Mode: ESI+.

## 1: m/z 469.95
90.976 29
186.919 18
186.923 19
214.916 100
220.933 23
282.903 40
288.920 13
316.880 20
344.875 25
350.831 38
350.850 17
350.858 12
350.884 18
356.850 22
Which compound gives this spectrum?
Likely inorganic or metal-containing ion. Retention time: 1.5 min.

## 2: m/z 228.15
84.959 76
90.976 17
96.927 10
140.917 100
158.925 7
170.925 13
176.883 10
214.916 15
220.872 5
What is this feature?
Likely inorganic or metal-containing ion. Retention time: 1.6 min.

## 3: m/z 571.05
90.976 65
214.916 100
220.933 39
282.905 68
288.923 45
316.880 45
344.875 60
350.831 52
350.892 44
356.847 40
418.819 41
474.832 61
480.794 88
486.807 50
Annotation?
Likely inorganic or metal-containing ion. Retention time: 1.5 min.

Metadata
Species named by the depositors: Water
This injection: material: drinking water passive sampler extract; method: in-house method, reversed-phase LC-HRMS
Keywords: Network
